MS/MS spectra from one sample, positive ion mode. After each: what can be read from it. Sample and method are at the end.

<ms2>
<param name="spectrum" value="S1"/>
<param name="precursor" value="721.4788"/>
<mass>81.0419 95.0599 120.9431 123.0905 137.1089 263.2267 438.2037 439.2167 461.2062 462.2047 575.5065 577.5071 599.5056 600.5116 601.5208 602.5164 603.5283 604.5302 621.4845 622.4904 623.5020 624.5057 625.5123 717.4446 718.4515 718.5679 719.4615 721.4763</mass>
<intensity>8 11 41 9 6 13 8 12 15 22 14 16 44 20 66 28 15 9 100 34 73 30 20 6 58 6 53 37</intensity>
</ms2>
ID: Tentative composition C39H71NaO8P+. Elutes at 464 s.

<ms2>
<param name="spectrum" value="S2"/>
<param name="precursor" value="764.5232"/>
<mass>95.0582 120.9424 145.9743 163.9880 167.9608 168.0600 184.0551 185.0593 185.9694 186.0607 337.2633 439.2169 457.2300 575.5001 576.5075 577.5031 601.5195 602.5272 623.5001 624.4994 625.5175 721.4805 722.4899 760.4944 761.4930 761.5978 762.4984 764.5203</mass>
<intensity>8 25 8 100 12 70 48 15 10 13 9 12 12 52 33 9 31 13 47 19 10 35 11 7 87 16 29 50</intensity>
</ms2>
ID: Tentative composition C43H75NO8P+. Elutes at 419 s.

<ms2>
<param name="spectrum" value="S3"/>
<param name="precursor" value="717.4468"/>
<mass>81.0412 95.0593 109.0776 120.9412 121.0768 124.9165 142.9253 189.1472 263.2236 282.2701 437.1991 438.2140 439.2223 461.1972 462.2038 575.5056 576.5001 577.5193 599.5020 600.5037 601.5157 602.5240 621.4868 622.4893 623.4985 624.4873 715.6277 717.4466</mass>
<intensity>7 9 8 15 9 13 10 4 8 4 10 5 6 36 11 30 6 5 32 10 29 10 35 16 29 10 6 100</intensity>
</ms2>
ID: Tentative composition C39H67NaO8P+. This scan alone may not settle the call. Some main peaks are unassigned, so the spectrum may be mixed. Elutes at 486 s.

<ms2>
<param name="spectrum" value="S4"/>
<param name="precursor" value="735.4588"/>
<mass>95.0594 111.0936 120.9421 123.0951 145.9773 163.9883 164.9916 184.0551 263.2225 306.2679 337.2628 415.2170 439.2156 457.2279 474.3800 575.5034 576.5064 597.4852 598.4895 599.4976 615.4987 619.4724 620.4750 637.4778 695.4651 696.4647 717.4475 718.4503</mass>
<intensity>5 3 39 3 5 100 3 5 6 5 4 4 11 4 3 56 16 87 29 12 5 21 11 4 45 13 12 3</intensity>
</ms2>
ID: Tentative composition C39H69NaO9P+. This scan alone may not settle the call. Elutes at 416 s.

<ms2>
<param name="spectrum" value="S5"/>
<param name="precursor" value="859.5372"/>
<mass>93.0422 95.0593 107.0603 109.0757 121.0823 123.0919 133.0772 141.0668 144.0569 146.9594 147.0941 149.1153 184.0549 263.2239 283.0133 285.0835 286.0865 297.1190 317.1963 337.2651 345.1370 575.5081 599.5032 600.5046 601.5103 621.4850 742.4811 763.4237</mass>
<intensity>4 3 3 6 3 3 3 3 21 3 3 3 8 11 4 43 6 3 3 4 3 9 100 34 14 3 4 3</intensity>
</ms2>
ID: Ion C45H80O13P+, likely [M+H]+ of C45H79O13P; structure open. Likely class: Glycerophospholipids. Estimated probability 0.75. Elutes at 397 s.
Peaks:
  599.5032 C39H67O4+
  144.0569 C10H8O+•

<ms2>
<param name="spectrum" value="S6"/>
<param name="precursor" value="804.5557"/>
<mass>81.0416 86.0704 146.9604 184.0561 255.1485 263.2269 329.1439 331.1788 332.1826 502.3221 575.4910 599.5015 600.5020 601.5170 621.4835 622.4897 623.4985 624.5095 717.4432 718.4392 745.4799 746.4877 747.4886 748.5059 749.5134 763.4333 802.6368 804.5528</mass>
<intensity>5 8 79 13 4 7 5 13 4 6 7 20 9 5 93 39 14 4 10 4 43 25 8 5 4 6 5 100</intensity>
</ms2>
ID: Tentatively the lipid PC 36:4 (C44H80NO8P, [M+Na]+). This scan alone may not settle the call. Estimated probability 0.58. Elutes at 428 s.
Peaks:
  804.5528 C44H80NNaO8P+ precursor
  749.5134 C43H74O8P+
  746.4877 C41H72NaO8P+•
  745.4799 C41H71NaO8P+
  718.4392 C38H66NNaO8P+
  717.4432 C39H67NaO8P+

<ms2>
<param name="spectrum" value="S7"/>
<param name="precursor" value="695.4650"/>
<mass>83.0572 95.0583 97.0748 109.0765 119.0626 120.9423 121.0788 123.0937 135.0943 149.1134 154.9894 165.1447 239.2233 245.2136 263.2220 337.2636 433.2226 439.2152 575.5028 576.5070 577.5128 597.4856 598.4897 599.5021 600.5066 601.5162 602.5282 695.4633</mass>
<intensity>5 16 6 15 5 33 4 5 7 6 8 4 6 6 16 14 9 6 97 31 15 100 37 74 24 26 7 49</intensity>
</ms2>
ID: Likely the lipid PA 34:2 (C37H69O8P, [M+Na]+). This scan alone may not settle the call. Estimated probability 0.85. Elutes at 444 s.
Peaks:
  695.4633 C37H69NaO8P+ precursor
  599.5021 C37H68NaO4+
  597.4856 C37H66NaO4+
  575.5028 C35H68NaO4+
  263.2220 C14H31O4+
  154.9894 C6H4O3P+

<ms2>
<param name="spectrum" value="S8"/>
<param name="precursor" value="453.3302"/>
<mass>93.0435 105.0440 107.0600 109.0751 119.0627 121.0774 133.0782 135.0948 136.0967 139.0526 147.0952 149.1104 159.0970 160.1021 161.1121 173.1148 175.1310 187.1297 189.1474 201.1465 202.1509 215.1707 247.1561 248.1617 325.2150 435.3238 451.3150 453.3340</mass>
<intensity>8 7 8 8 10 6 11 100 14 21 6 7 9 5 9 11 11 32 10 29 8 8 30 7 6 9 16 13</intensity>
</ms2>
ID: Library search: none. No confident formula. Small ions: 107.0600 C6H7N2+, 105.0440 C6H5N2+. Elutes at 376 s.

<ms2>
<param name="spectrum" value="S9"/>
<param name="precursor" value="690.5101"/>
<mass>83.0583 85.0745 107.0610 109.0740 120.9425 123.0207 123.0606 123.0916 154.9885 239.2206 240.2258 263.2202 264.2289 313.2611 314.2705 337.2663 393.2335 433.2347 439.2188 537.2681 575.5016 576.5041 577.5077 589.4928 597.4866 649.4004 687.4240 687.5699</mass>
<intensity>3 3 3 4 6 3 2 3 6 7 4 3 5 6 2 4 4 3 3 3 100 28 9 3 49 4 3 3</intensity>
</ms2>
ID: Tentative composition C37H73NO8P+. Likely class: Glycerophospholipids. Estimated probability 0.73. Elutes at 449 s.
Peaks:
  597.4866 C32H70O7P+
  154.9885 C6H4O3P+

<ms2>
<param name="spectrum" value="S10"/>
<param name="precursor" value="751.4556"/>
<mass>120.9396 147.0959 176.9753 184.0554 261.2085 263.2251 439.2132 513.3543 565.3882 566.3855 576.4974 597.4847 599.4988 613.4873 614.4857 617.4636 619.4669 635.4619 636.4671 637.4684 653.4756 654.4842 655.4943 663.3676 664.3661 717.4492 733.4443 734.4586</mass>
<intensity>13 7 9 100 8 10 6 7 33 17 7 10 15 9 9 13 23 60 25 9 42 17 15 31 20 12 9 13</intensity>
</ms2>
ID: Tentative composition C39H69NaO10P+. Another ion of the same compound would help confirm this. Elutes at 413 s.

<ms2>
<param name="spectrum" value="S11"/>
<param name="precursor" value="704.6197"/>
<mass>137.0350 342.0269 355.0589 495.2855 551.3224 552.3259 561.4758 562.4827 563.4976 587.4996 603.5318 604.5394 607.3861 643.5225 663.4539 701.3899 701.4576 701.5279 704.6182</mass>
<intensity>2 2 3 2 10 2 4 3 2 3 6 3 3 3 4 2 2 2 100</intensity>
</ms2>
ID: Tentative composition C42H83NNaO5+. Another ion of the same compound would help confirm this. Elutes at 432 s.

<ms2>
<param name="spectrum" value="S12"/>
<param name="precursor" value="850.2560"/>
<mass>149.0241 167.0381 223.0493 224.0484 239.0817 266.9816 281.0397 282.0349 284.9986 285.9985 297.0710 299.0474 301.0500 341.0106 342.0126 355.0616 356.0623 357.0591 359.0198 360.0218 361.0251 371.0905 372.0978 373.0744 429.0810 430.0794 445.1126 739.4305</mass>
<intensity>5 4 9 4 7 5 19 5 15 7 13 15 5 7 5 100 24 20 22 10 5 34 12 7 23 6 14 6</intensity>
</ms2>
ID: Tentative composition C42H44NO18+. Another ion of the same compound would help confirm this. Estimated probability 0.88. Elutes at 461 s.
Peaks:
  445.1126 C22H21O10+
  429.0810 C21H17O10+
  372.0978 C23H16O5+•
  371.0905 C23H15O5+
  357.0591 C18H13O8+
  266.9816 C3H7O14+
  149.0241 C8H5O3+

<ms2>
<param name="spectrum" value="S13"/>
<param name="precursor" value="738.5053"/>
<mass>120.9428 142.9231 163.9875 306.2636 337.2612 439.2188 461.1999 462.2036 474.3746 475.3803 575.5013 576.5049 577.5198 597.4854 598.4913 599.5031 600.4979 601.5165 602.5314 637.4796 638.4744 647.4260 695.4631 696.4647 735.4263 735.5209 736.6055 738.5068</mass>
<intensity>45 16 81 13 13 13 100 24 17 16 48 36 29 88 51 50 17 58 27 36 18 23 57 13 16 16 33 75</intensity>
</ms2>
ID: Tentative composition C41H73NO8P+. This scan alone may not settle the call. Elutes at 453 s.

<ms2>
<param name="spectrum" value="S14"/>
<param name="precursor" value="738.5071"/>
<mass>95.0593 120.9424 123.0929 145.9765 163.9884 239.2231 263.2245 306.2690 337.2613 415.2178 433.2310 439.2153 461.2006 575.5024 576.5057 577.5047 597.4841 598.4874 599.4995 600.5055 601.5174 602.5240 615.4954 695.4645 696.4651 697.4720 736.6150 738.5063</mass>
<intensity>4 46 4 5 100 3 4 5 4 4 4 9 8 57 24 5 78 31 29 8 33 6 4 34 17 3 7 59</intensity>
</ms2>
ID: The ion is C39H74NNaO8P+. Likely class: Glycerophospholipids. Another ion of the same compound would help confirm this. Estimated probability 0.93. Elutes at 406 s.
Peaks:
  738.5063 C39H74NNaO8P+ precursor
  695.4645 C37H69NaO8P+
  615.4954 C37H68NaO5+
  601.5174 C37H70NaO4+
  599.4995 C37H68NaO4+
  597.4841 C37H66NaO4+

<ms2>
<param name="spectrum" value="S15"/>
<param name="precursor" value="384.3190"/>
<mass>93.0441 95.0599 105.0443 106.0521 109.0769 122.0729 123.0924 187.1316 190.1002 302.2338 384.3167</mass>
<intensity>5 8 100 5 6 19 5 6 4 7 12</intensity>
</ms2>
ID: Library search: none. No confident formula. Small ions: 123.0924 C7H11N2+, 109.0769 C6H9N2+, 105.0443 C6H5N2+, 95.0599 C5H7N2+. Elutes at 380 s.

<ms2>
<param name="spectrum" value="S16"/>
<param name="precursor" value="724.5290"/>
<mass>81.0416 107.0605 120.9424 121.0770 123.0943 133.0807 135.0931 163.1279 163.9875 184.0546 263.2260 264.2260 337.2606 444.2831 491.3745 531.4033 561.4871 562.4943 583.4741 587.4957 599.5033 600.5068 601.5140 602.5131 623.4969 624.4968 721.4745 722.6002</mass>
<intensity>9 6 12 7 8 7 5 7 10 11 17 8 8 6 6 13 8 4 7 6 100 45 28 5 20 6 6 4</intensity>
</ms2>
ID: Tentative composition C41H75NO7P+. Estimated probability 0.78. Elutes at 391 s.
Peaks:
  599.5033 C39H67O4+
  583.4741 C38H63O4+
  562.4943 C32H69NO4P+
  561.4871 C36H65O4+

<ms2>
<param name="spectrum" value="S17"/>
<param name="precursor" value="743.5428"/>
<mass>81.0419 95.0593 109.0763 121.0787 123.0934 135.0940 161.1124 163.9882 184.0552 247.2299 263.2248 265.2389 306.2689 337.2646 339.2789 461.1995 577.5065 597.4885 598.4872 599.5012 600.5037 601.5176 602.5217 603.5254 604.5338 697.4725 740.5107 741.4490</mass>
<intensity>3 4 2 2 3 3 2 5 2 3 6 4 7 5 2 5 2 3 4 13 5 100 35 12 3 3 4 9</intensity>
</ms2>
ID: Tentative composition C41H77NO8P+. Likely class: Glycerophospholipids. What was isolated is the M+1 isotope of that ion. Estimated probability 0.89. Elutes at 411 s.

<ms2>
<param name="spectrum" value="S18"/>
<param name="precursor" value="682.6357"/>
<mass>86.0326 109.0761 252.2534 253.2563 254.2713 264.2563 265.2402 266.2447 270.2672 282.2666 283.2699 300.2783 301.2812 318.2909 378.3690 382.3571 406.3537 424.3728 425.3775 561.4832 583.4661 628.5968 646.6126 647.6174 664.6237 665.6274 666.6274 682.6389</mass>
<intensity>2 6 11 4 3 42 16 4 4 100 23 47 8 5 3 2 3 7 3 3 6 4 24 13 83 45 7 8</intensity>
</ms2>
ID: Tentative composition C42H84NO5+. Elutes at 429 s.

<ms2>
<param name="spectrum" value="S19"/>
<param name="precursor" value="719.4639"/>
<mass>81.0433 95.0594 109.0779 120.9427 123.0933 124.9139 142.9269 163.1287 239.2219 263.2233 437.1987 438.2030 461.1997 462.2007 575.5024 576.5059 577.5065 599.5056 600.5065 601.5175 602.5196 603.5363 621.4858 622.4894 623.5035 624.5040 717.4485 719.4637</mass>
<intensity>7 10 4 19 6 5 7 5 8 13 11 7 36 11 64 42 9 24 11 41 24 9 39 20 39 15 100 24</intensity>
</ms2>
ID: Tentative composition C39H69NaO8P+. Elutes at 459 s.

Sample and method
Organism or sample type: Battarrea phalloides
Instrument: impact HD
Run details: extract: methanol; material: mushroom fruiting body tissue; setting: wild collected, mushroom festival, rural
Study: Mount Pisgah Mushrooms 2019 Samples
Tags: Mushrooms, Mount Pisgah
Repository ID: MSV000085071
